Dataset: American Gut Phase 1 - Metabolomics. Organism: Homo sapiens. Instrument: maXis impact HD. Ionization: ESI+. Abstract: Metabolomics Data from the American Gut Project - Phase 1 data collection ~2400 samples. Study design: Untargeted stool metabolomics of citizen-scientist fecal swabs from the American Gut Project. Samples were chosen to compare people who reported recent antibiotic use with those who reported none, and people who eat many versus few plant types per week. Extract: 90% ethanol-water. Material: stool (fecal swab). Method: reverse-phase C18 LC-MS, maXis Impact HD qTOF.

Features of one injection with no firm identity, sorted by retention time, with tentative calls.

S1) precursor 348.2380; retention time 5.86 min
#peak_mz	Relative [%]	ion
81.069	12	C6H9+
82.075	8
95.086	54	C7H11+
96.090	6
109.098	8
111.084	8
151.122	7
151.149	100	C11H19+
152.151	13
157.103	6
191.177	6
192.188	6
211.172	16
212.175	11
227.194	6
227.930	7
271.154	6	C14H23O5+ loss of C3H11NO
271.190	72	C15H27O4+ loss of C2H7NO2
272.195	12
288.274	7
346.135	7
346.706	7
Ion formula probably C17H34NO6+. This scan alone may not settle the call.

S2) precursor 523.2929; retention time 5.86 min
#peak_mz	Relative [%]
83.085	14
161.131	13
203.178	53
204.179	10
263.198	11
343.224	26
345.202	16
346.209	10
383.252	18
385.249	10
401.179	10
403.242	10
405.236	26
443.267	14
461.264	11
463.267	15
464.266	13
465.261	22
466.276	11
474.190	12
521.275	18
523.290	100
Formula: undetermined. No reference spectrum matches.

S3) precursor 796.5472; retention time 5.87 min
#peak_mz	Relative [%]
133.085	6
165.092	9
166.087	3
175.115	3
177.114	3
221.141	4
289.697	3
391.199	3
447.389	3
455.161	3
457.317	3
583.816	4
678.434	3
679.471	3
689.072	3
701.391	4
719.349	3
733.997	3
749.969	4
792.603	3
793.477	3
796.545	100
By mass alone: 166.087 C9H12NO2+, 165.092 C10H13O2+. Formula: undetermined. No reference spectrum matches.

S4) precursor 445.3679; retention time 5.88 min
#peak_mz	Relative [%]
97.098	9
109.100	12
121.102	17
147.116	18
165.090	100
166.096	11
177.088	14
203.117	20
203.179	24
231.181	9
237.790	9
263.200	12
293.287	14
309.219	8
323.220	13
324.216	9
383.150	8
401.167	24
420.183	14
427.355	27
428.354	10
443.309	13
Ion formula probably C29H49O3+.

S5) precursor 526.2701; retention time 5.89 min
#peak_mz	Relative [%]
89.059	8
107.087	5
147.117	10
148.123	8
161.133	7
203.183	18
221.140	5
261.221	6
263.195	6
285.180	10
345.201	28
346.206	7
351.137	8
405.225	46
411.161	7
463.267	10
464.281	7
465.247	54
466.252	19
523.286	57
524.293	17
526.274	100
By mass alone: 161.133 C12H17+, 147.117 C11H15+. Formula: undetermined. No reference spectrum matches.

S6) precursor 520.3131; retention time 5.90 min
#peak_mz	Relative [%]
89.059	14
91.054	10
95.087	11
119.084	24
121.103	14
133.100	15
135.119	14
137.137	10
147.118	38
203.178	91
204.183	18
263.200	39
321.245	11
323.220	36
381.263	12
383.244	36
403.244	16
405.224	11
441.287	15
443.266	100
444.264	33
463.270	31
Ion formula probably C25H46NO10+. This scan alone may not settle the call.

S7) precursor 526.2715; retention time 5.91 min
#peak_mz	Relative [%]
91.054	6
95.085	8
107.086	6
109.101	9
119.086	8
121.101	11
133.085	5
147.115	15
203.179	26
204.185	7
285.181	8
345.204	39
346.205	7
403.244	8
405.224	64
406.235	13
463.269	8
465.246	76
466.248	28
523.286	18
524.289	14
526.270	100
By mass alone: 121.101 C9H13+, 119.086 C9H11+, 107.086 C8H11+, 95.085 C7H11+. Formula: undetermined. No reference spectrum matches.

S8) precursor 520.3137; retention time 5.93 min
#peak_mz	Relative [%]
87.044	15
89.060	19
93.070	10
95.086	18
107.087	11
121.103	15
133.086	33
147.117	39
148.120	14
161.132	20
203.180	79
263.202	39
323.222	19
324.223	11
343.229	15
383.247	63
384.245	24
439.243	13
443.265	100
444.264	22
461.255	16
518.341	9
By mass alone: 147.117 C11H15+, 95.086 C7H11+, 93.070 C7H9+, 89.060 C4H9O2+, 87.044 C4H7O2+. Commonly read as 89.060 (polyethylene glycol unit), though other structures fit. Formula: undetermined. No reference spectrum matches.

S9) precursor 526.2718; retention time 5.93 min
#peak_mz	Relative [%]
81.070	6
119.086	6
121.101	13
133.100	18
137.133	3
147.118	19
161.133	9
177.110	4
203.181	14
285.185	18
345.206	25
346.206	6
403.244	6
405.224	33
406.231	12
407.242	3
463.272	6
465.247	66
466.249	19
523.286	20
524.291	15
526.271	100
By mass alone: 161.133 C12H17+, 119.086 C9H11+, 81.070 C6H9+. Formula: undetermined. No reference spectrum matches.

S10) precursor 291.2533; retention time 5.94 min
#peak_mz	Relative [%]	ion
85.102	33	C6H13+
89.059	39
95.085	9	C7H11+
99.040	3
107.070	10	C4H11O3+
133.087	15
135.164	3
141.170	5
142.874	5
151.097	100	C6H15O4+
152.106	5
153.113	8
177.007	4
191.071	4
198.071	4
250.113	4
270.099	4
273.143	5
Tentatively 2-[2-(2-decoxyethoxy)ethoxy]ethanol, CCCCCCCCCCOCCOCCOCCO or a related isomer (C16H34O4, [M+H]+). Likely class: Organooxygen compounds. This scan alone may not settle the call.
Ranked candidates for C16H34O4 [M+H]+: 2-[2-(2-decoxyethoxy)ethoxy]ethanol, CCCCCCCCCCOCCOCCOCCO, p=50% | 2-[2-[2-(2-methylnonoxy)ethoxy]ethoxy]ethanol, CCCCCCCC(C)COCCOCCOCCO, p=3% | 2-[2-[2-(3-methylnonoxy)ethoxy]ethoxy]ethanol, CCCCCCC(C)CCOCCOCCOCCO, p=3% | not listed, p=44%

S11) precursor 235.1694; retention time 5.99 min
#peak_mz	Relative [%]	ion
123.041	1
159.185	1
179.107	12	C11H15O2+ loss of C4H8
180.113	2
219.139	2
235.169	100	C15H23O2+ precursor
Tentatively 3,5-Ditert-butyl-4-hydroxybenzaldehyde, CC(C)(C)c1cc(C=O)cc(C(C)(C)C)c1O or a related isomer (C15H22O2, [M+H]+). This scan alone may not settle the call.
Ranked candidates for C15H22O2 [M+H]+: 3,5-Ditert-butyl-4-hydroxybenzaldehyde, CC(C)(C)c1cc(C=O)cc(C(C)(C)C)c1O, p=43% | 3,5-Di-tert-butylsalicylaldehyde, CC(C)(C)c1cc(C=O)c(O)c(C(C)(C)C)c1, p=13% | 3,5-Di-tert-butylbenzoic acid, CC(C)(C)c1cc(C(=O)O)cc(C(C)(C)C)c1, p=5% | not listed, p=39%

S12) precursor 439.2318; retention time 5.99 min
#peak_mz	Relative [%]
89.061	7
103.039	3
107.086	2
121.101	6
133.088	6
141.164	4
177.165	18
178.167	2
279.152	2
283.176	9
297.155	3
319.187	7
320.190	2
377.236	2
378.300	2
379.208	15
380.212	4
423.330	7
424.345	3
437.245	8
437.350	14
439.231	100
Ion formula probably C21H36NaO8+. This scan alone may not settle the call.

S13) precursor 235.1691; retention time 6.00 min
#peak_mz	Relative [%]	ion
141.069	1
149.059	1
155.046	1
162.050	1
179.107	13	C11H15O2+ loss of C4H8
180.112	2
191.088	1
219.146	1
221.152	1
235.170	100	C15H23O2+ precursor
Ion C15H23O2+, likely [M+H]+ of C15H22O2; structure open. This scan alone may not settle the call.

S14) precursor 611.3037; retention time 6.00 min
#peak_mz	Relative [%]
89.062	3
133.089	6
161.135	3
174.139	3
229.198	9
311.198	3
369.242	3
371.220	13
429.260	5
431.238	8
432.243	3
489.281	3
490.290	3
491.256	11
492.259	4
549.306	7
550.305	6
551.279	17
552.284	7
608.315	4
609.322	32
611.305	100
Ion formula probably C29H48NaO12+. This scan alone may not settle the call.

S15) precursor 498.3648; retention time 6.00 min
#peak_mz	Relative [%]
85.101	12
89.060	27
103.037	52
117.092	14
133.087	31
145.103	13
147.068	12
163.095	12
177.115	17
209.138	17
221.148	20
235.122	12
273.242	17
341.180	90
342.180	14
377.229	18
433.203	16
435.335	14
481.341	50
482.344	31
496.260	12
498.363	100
Composition C24H52NO9+; not identified further. This scan alone may not settle the call.

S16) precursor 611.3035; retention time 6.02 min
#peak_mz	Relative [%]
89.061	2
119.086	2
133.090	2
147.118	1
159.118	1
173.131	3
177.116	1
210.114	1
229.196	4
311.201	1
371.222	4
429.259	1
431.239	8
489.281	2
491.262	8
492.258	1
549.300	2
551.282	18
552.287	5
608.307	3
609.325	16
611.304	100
Ion formula probably C29H48NaO12+. This scan alone may not settle the call.

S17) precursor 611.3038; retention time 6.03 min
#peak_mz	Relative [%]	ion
117.070	1	C9H9+
131.088	1
133.103	2
135.117	1	C10H15+
147.115	2
159.116	2
173.136	2
229.195	6	C17H25+
230.196	1
371.220	5	C21H32NaO4+
372.224	2
431.240	7	C23H36NaO6+
432.249	2	C23H37NaO6+•
489.285	2	C28H41O7+
491.262	8	C25H40NaO8+
492.266	3
549.299	2
551.284	14	C27H44NaO10+ loss of C2H4O2
552.282	5
608.309	2
609.326	10
611.303	100	C29H48NaO12+ precursor
Ion formula probably C29H48NaO12+. This scan alone may not settle the call.

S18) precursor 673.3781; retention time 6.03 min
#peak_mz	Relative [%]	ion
89.059	4	C4H9O2+
133.086	3
147.115	2
171.067	2
173.134	2
175.094	2
177.112	5	C8H17O4+
210.113	2
211.129	3
227.182	2
311.234	2	C20H32NaO+
314.237	2
315.104	10
371.248	2
381.263	16	C20H38NaO5+
382.263	3
495.314	3
503.247	10	C22H40NaO11+
504.250	3
527.324	6	C28H47O9+
528.312	3
673.377	100
Tentatively Rha-Rha-C10-C10, CCCCCCCC(CC(=O)O)OC(=O)CC(CCCCCCC)OC1OC(C)C(O)C(O)C1OC1OC(C)C(O)C(O)C1O or a related isomer (C32H58O13, [M+Na]+). Likely class: Fatty Acyls. This scan alone may not settle the call.
Ranked candidates for C32H58O13 [M+Na]+: Rha-Rha-C10-C10, CCCCCCCC(CC(=O)O)OC(=O)CC(CCCCCCC)OC1OC(C)C(O)C(O)C1OC1OC(C)C(O)C(O)C1O, p=58% | CCCCCCCC(CC(=O)O)OC(=O)CC(CCCCCCC)OC1OC(C)C(O)C(OC2OC(C)C(O)C(O)C2O)C1O, p=4% | CCCCCCCC(CC(=O)O)OC(=O)CC(CCCCCCC)OC1(OC2OC(C)C(O)C(O)C2O)COC(C)C(O)C1O, p=4% | CCCCCC(C)C(CC(=O)O)OC(=O)CC(OC1OC(C)C(O)C(O)C1OC1OC(C)C(O)C(O)C1O)C(C)CCCCC, p=3% | not listed, p=31%

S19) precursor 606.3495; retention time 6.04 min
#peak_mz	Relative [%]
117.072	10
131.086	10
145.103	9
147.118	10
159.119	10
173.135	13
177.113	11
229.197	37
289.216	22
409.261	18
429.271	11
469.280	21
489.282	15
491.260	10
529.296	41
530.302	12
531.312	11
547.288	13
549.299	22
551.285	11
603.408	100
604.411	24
Ion formula probably C29H52NO12+. This scan alone may not settle the call. Much of the strong signal is not assigned to this ion.

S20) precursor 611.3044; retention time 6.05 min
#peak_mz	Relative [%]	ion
93.069	1
95.087	1
133.102	2
135.117	1	C10H15+
145.104	2
147.117	2	C11H15+
173.135	2
229.195	4	C17H25+
371.217	4
372.220	1
431.240	5
432.245	2
489.288	1
491.261	8	C25H40NaO8+
492.263	3
549.301	1
551.283	18	C27H44NaO10+ loss of C2H4O2
552.293	5
553.292	1
608.311	2
609.328	9
611.304	100	C29H48NaO12+ precursor
Ion formula probably C29H48NaO12+. This scan alone may not settle the call.

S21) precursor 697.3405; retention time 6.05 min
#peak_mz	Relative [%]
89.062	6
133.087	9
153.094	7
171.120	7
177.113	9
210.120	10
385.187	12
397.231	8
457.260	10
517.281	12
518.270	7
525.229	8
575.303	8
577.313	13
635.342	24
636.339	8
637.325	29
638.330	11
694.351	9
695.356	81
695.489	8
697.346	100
Ion formula probably C33H54NaO14+.

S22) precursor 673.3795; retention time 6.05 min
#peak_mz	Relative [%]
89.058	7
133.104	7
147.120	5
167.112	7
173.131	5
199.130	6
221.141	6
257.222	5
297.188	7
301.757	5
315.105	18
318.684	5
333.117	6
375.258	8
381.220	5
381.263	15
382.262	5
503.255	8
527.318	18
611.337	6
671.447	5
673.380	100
Ion formula probably C32H58NaO13+. This scan alone may not settle the call.
